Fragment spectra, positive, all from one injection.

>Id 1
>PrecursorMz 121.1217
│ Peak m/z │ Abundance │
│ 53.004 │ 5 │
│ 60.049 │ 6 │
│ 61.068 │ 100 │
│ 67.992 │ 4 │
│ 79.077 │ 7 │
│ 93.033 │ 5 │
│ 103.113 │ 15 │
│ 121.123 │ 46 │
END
Tentative composition C6H17O2+. Much of the strong signal is not assigned to this ion. Retention 389 s.

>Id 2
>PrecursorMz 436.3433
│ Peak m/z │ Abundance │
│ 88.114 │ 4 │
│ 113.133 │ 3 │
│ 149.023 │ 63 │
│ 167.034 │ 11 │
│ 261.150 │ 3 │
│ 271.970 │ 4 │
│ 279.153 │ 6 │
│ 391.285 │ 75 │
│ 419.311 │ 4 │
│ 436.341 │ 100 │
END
Tentative composition C26H46NO4+. This ion alone may not settle the call. (p = 0.69). Retention 392 s.
Peaks: m/z 149.023 C8H5O3+ | m/z 167.034 C8H7O4+ | m/z 391.285 C24H39O4+ (loss of C2H7N) | m/z 436.341 C26H46NO4+ precursor

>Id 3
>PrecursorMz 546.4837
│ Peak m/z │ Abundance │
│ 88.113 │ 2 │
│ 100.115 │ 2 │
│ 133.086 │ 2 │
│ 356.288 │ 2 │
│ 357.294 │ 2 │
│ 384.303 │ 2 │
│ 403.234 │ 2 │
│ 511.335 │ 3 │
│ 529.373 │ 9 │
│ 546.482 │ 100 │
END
Composition C33H65NNaO3+; not identified further. This ion alone may not settle the call. Retention 394 s.

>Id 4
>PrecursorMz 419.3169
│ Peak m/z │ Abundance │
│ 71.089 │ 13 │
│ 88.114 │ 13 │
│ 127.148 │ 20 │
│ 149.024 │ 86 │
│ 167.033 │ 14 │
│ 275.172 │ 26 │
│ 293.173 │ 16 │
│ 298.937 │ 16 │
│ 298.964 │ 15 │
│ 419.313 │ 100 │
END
Tentative composition C26H43O4+. Likely class: Benzene and substituted derivatives. (p = 0.80). Retention 395 s.
Peaks: m/z 127.148 C9H19+ | m/z 149.024 C8H5O3+ | m/z 167.033 C8H7O4+ | m/z 293.173 C17H25O4+ (loss of C9H18) | m/z 419.313 C26H43O4+ precursor

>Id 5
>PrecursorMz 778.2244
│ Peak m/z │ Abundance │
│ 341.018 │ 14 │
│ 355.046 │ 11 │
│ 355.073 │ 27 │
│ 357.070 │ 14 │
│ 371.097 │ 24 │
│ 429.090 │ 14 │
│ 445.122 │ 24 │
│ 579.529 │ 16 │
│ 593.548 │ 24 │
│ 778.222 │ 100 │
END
Likely siloxane background ion. A better scan would help confirm this. (p = 0.93). Retention 401 s.

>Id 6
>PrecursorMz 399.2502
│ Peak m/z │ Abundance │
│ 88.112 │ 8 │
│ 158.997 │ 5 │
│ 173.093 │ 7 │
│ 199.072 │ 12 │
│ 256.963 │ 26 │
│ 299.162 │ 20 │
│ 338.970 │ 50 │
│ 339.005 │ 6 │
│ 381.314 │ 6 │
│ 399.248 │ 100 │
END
Tentative composition C18H40O7P+. Retention 407 s.

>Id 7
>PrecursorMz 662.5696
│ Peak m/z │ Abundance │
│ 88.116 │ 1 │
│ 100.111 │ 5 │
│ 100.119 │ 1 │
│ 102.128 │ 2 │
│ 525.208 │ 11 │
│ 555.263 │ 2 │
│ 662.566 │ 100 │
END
By mass alone: 102.128 C6H16N+, 100.111 C6H14N+. No confident formula. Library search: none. Retention 409 s.

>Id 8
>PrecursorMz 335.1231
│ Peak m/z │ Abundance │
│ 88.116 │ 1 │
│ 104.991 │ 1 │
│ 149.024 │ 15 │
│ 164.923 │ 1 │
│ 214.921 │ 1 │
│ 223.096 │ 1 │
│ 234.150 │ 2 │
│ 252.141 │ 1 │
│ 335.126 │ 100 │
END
[M+Na]+ of C19H20O4; a weak lead is Benzyl butyl phthalate, CCCCOC(=O)c1ccccc1C(=O)OCc1ccccc1 or something close to it. This ion alone may not settle the call. (p = 0.61). Retention 415 s.
Peaks: m/z 149.024 C8H5O3+ (loss of C11H15NaO) | m/z 223.096 C12H15O4+ (loss of C7H5Na) | m/z 335.126 C19H20NaO4+ precursor

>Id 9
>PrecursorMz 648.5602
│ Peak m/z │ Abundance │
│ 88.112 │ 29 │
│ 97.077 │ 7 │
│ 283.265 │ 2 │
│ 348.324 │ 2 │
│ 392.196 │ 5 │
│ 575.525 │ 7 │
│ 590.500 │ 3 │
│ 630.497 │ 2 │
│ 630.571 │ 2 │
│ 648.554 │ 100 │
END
By mass alone: 97.077 C5H9N2+, 88.112 C5H14N+. No confident formula. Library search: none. Retention 424 s.

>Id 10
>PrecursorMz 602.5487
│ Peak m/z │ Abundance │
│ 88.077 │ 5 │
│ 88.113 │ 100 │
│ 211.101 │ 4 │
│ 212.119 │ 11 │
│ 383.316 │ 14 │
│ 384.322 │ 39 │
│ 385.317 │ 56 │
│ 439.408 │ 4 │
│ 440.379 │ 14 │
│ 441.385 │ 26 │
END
Composition C37H73NNaO3+; not identified further. This ion alone may not settle the call. Retention 465 s.

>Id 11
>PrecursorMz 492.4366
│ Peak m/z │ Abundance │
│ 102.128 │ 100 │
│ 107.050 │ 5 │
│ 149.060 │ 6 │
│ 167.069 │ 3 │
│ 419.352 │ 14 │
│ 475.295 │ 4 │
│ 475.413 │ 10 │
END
Losses from the precursor: NH3 to 475.413. Formula candidates: C31H58NO3+ (77% of fragment height). Assuming C31H58NO3+: fragments: 475.413 C31H55O3+, 419.352 C27H47O3+, 149.060 C9H9O2+, 107.050 C7H7O+. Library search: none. Retention 492 s.

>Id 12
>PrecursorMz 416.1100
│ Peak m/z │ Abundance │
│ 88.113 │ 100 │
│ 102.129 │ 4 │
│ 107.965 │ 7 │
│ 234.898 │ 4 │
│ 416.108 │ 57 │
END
By mass alone: 88.113 C5H14N+. Formula candidates: C20H22N3O3S2+ (75% of fragment height). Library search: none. Retention 521 s.

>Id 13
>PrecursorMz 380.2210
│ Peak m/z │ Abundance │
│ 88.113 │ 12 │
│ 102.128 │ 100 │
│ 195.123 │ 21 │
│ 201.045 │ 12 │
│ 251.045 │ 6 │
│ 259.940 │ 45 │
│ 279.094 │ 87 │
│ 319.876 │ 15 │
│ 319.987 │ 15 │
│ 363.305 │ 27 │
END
By mass alone: 102.128 C6H16N+, 88.113 C5H14N+. No confident formula. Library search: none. Retention 532 s.

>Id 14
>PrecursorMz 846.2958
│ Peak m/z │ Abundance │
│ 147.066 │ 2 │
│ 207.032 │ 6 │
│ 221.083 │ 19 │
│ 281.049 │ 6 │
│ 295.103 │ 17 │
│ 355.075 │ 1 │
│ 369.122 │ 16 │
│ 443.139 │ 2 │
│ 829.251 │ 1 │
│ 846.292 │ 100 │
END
Likely siloxane background ion. (p = 0.95). Retention 566 s.

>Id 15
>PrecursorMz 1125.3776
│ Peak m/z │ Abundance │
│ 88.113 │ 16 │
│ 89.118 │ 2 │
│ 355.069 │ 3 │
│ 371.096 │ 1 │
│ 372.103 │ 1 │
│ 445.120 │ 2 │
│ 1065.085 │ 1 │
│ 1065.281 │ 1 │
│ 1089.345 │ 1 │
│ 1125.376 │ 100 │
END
By mass alone: 88.113 C5H14N+. No confident formula. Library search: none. Retention 598 s.

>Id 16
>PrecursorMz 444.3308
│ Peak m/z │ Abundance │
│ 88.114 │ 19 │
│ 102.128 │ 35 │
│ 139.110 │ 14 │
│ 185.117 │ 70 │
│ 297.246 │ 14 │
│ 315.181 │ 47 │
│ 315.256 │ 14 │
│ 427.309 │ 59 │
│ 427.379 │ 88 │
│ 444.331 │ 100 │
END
By mass alone: 102.128 C6H16N+. No confident formula. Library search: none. Retention 664 s.

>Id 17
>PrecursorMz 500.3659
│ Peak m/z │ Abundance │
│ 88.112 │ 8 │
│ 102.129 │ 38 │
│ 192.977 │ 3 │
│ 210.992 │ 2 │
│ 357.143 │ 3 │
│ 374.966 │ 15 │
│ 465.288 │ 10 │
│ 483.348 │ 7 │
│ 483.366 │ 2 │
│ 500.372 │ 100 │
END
By mass alone: 102.129 C6H16N+, 88.112 C5H14N+. No confident formula. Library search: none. Retention 682 s.

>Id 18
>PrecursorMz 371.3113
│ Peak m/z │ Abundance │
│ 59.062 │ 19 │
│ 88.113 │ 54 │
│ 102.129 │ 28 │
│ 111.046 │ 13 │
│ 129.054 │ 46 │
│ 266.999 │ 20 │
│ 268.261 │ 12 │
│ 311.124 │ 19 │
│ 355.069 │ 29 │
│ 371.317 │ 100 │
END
By mass alone: 102.129 C6H16N+, 88.113 C5H14N+. No confident formula. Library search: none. Retention 688 s.

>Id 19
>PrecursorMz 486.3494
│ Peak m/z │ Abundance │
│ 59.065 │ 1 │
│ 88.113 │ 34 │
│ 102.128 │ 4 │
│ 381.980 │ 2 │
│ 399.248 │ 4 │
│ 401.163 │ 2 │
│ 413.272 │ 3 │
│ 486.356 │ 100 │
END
By mass alone: 102.128 C6H16N+, 88.113 C5H14N+. No confident formula. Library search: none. Retention 739 s.

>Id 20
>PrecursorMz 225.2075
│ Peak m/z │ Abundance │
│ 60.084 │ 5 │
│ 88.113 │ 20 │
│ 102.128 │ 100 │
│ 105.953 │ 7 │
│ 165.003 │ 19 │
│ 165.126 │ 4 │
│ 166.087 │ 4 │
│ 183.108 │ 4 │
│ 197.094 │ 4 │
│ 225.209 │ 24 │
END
By mass alone: 102.128 C6H16N+, 88.113 C5H14N+. Formula candidates: C12H25N4+ (37% of fragment height). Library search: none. Retention 791 s.

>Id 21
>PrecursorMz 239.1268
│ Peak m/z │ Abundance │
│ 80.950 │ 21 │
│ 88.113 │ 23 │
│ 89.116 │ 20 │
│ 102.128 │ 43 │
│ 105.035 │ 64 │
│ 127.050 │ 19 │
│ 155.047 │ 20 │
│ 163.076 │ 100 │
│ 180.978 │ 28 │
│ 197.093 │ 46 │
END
By mass alone: 102.128 C6H16N+, 88.113 C5H14N+. No confident formula. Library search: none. Retention 872 s.

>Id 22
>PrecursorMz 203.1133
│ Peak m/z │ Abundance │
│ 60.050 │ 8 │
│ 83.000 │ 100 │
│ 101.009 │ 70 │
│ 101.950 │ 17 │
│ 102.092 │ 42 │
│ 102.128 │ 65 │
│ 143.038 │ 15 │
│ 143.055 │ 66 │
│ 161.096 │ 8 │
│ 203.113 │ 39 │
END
No confident formula. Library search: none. Retention 922 s.

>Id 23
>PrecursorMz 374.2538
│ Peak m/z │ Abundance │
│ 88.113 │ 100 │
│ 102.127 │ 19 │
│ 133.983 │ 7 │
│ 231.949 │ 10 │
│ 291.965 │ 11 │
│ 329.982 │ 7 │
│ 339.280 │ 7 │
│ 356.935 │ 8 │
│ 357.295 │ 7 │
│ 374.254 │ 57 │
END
By mass alone: 102.127 C6H16N+, 88.113 C5H14N+. No confident formula. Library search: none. Retention 934 s.

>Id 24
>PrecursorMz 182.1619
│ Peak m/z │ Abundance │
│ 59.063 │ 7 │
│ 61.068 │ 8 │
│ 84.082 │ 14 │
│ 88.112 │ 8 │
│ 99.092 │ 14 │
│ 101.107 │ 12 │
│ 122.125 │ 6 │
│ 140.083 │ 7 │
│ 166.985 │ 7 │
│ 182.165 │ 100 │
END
By mass alone: 101.107 C5H13N2+, 88.112 C5H14N+. No confident formula. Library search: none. Retention 937 s.

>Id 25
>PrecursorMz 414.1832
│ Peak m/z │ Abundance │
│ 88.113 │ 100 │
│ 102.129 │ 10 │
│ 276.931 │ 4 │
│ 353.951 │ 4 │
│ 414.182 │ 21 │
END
By mass alone: 102.129 C6H16N+, 88.113 C5H14N+. Formula candidates: C22H28N3O3S+ (62% of fragment height). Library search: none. Retention 1097 s.

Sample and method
Species: Rattus norvegicus
Study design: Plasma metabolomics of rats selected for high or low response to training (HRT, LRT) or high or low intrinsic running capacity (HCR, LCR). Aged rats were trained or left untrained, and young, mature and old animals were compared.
Material: lipid standards
Method: RP LC-QTOF
Project: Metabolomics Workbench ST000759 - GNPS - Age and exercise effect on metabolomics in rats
